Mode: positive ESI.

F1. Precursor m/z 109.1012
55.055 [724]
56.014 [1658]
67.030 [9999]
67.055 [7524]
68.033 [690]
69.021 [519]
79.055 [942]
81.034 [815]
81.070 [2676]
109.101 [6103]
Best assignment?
Neutral losses: C2H4 to 81.070, C3H6 to 67.055. Composition C8H13+; not identified further. Eluted at 0.1 min.

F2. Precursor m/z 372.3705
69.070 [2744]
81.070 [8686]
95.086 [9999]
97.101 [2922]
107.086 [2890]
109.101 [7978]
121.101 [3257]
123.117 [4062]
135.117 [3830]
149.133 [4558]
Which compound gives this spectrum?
Best ion formula, uncertain: C27H47+. Class: Steroids and steroid derivatives. What was isolated is the M+1 isotope of that ion. Eluted at 0.2 min.

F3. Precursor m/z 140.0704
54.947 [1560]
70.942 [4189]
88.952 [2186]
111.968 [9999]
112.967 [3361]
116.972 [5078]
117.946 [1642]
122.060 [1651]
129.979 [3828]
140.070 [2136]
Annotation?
Neutral losses: H2O to 122.060. Best ion formula, uncertain: C7H10NO2+. Much of the strong signal is not assigned to this ion. Eluted at 0.5 min.

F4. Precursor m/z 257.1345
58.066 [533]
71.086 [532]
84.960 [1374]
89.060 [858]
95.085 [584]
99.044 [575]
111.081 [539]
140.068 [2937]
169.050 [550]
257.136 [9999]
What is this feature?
Fragments with one fitting formula: 95.085 C7H11+, 89.060 C4H9O2+, 58.066 C3H8N+. Often a marker: 89.060 (polyethylene glycol unit); isomers are possible. Eluted at 0.6 min.

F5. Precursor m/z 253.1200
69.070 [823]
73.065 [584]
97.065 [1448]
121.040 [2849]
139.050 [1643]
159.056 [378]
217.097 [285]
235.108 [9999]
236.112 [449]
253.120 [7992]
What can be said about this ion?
Composition C12H22KO3+; not identified further. This ion alone may not settle the call. Eluted at 0.6 min.

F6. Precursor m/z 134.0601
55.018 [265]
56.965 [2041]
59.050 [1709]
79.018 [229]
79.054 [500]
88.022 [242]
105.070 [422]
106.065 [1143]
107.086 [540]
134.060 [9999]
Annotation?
Neutral losses: CO to 106.065. C8H8NO+; most likely C8H7NO as [M+H]+. No structure assigned. Eluted at 0.7 min.

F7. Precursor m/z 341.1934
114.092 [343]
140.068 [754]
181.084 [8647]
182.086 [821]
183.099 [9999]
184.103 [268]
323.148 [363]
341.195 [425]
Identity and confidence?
No confident match or formula. Eluted at 1.0 min.

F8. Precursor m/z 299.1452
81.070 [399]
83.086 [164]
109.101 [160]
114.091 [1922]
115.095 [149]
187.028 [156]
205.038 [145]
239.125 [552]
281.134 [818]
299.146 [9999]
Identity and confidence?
Neutral losses: H2O to 281.134, C2H4O2 to 239.125. Best ion formula, uncertain: C13H24NaO6+. This scan alone may not settle the call. Eluted at 1.0 min.

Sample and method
Organism: Homo sapiens
Mass spectrometer: Q Exactive
Study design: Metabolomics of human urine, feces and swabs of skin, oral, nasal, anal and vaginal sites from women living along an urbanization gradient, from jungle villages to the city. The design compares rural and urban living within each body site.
Method: C18 positive ESI, Q Exactive
Material: arm skin
Extract: ethanol-water (9:1)
Clinical group: healthy
Data set: Amerindians UrbanizationGradient
